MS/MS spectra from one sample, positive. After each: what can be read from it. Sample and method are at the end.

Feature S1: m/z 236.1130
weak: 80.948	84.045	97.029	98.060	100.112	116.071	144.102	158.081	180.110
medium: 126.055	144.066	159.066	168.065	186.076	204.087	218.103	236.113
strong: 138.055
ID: Precursor loses H2O to 218.103, CH4O to 204.087. Fragments: 138.055 C7H8NO2+, 126.055 C6H8NO2+. [M+H]+ of C9H17NO6; a weak lead is Methyl 2-acetamido-2-deoxy-glucopyranoside, COC1OC(CO)C(O)C(O)C1NC(C)=O or something close to it. Likely class: Organooxygen compounds. RT = 338 s.
Chance of each structure for C9H17NO6 [M+H]+: 0.13 COC1C(O)C(CO)OC(O)C1NC(C)=O | 0.10 Methyl 2-acetamido-2-deoxy-glucopyranoside, COC1OC(CO)C(O)C(O)C1NC(C)=O | 0.77 none of these

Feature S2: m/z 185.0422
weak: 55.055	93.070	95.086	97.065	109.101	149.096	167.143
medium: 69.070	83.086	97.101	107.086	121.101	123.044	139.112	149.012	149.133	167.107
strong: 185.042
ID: Composition C6H10NaO5+; not identified further. RT = 339 s

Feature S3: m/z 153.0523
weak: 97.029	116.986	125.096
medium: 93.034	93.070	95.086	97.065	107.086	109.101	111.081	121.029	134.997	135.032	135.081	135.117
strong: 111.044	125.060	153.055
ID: By mass alone: 111.044 C6H7O2+, 97.065 C6H9O+, 97.029 C5H5O2+. RT = 345 s

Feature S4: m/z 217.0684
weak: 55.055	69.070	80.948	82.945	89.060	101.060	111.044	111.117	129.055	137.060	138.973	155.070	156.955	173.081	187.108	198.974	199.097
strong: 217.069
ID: Best ion formula, uncertain: C7H14NaO6+. Possibly formed in the source. RT = 338 s

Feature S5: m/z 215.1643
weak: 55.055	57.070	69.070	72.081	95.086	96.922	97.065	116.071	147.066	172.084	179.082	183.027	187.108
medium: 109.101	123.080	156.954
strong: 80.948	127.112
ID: Best ion formula, uncertain: C12H23O3+. RT = 341 s

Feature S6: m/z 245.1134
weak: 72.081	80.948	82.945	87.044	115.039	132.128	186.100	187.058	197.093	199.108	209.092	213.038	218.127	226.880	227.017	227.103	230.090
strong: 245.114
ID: Precursor loses H2O to 227.103, 2 H2O to 209.092, CH2O2 to 199.108. [M+H]+ of C10H16N2O5, probably palythine, COC1C(=N)CC(O)(CO)CC1=NCC(=O)O. RT = 348 s.
Chance of each structure for C10H16N2O5 [M+H]+: 0.84 palythine, COC1C(=N)CC(O)(CO)CC1=NCC(=O)O | 0.16 none of these

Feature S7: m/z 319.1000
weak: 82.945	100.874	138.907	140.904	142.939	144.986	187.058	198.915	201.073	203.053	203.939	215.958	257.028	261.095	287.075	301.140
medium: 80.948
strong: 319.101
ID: Precursor loses CH4O to 287.075, C5H8O4 to 187.058. Ion C11H20NaO9+, likely [M+Na]+ of C11H20O9; structure open. RT = 342 s

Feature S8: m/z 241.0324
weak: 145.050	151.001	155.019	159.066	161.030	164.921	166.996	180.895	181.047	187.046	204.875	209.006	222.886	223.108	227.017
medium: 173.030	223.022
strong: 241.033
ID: Precursor loses H2O to 223.022, CH4O to 209.006. By mass alone: 145.050 C6H9O4+. RT = 342 s

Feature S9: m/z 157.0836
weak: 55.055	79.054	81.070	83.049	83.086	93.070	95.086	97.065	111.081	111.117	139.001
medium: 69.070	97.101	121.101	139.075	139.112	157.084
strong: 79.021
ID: Ion C6H14NaO3+, likely [M+Na]+ of C6H14O3; structure open. Some main peaks are unassigned, so the spectrum may be mixed. RT = 344 s

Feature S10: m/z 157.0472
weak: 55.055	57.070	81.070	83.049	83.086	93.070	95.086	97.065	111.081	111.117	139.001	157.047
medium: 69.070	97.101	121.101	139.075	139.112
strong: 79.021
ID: Best ion formula, uncertain: C5H10NaO4+. Some main peaks are unassigned, so the spectrum may be mixed. RT = 343 s

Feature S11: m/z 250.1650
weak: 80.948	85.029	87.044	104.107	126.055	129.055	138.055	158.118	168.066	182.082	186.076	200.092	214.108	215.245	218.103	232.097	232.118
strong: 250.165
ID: Precursor loses C6H10O4 to 104.107. By mass alone: 158.118 C8H16NO2+, 104.107 C5H14NO+, 87.044 C4H7O2+. RT = 347 s

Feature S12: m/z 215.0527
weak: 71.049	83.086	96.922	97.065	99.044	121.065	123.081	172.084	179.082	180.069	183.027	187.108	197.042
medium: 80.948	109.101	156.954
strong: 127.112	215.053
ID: Fragment formulas: 197.042 C7H10NaO5+, 183.027 C6H8NaO5+, 99.044 C5H7O2+, 97.065 C6H9O+, 71.049 C4H7O+. Best ion formula, uncertain: C7H12NaO6+. RT = 340 s

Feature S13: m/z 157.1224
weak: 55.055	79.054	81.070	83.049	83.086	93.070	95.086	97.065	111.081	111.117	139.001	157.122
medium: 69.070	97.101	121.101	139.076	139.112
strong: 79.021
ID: Precursor loses H2O to 139.112, 2 H2O to 121.101, C2H6O to 111.081, C2H4O2 to 97.101. Ion C9H17O2+, likely [M+H]+ of C9H16O2; structure open. RT = 344 s.
Chance of each structure for C9H16O2 [M+H]+: 0.10 Delta-nonalactone, CCCCC1CCCC(=O)O1 | 0.90 none of these

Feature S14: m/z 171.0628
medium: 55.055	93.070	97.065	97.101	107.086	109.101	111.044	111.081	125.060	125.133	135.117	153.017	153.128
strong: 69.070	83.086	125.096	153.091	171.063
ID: Ion C6H12NaO4+, likely [M+Na]+ of C6H12O4; structure open. RT = 343 s

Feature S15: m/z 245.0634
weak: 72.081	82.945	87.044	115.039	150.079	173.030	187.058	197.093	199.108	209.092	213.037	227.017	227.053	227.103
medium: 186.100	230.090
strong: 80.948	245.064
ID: By mass alone: 115.039 C5H7O3+, 87.044 C4H7O2+. RT = 343 s

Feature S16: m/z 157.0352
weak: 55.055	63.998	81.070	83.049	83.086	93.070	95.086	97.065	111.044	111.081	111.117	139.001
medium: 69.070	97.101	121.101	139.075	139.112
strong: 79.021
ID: Best ion formula, uncertain: C4H13O2S2+. Some main peaks are unassigned, so the spectrum may be mixed. RT = 345 s

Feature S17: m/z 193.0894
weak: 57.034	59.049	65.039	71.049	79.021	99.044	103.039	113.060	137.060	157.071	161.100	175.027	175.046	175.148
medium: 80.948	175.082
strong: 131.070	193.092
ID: By mass alone: 131.070 C6H11O3+, 103.039 C4H7O3+, 59.049 C3H7O+. RT = 337 s

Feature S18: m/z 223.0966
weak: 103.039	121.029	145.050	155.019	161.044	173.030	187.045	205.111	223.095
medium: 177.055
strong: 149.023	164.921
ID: Precursor loses C2H6O to 177.055. Main product ions: 177.055 C10H9O3+, 149.023 C8H5O3+, 145.050 C6H9O4+. Composition C12H15O4+; not identified further. Some main peaks are unassigned, so the spectrum may be mixed. RT = 346 s

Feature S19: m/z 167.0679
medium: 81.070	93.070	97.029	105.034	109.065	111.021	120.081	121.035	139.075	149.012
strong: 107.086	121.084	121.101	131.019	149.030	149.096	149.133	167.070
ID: By mass alone: 97.029 C5H5O2+, 81.070 C6H9+. RT = 341 s

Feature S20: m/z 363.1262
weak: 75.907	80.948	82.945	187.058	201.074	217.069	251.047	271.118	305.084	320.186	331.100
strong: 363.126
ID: Precursor loses CH4O to 331.100, C6H10O4 to 217.069, C6H10O5 to 201.074. Ion C13H24NaO10+, likely [M+Na]+ of C13H24O10; structure open. RT = 347 s

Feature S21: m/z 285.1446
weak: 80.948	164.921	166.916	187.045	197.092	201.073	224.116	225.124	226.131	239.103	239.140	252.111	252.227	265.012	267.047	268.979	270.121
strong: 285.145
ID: Precursor loses CH2O2 to 239.140, C2H6O to 239.103, C2H4O2 to 225.124. Peaks explained: 239.140 C12H19N2O3+, 239.103 C11H15N2O4+, 225.124 C11H17N2O3+, 197.092 C9H13N2O3+. Best ion formula, uncertain: C13H21N2O5+. RT = 342 s

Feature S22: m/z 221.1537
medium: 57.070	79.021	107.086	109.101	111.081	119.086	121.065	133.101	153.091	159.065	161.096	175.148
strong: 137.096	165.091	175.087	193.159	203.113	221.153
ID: Precursor loses CO to 193.159, CH2O2 to 175.148, C4H8 to 165.091, C5H8 to 153.091. Ion C14H21O2+, likely [M+H]+ of C14H20O2; structure open. RT = 338 s.
Chance of each structure for C14H20O2 [M+H]+: 0.06 2,6-Di-tert-butyl-1,4-benzoquinone, CC(C)(C)C1=CC(=O)C=C(C(C)(C)C)C1=O | 0.06 3,5-Di-tert-butyl-o-benzoquinone, CC(C)(C)C1=CC(=O)C(=O)C(C(C)(C)C)=C1 | 0.88 none of these

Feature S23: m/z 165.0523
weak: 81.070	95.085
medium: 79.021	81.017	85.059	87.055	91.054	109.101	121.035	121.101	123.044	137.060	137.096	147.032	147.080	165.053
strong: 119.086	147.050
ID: Best ion formula, uncertain: C7H10NaO3+. Another ion of the same compound would help confirm this. RT = 338 s

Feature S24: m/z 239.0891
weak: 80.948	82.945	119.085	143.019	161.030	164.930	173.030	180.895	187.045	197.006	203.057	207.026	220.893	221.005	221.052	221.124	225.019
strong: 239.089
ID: Best ion formula, uncertain: C10H16NaO5+. Another ion of the same compound would help confirm this. RT = 338 s

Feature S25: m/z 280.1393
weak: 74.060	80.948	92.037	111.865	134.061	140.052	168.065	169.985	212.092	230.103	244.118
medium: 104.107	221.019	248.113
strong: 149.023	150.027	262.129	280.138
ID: Precursor loses H2O to 262.129, CH4O to 248.113, 2 H2O to 244.118, C6H8O6 to 104.107. Best ion formula, uncertain: C11H22NO7+. RT = 343 s

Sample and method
Listed for the study as a whole: Synechococcus, environmental samples
Mass spectrometer: Q Exactive HF
Preparation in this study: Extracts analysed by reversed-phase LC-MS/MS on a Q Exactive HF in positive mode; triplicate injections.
Material: marine dissolved organic matter
Method: positive mode LC-MS/MS, Q Exactive HF
Data set: DOM Interlab-LCMS 2021 - Lab24
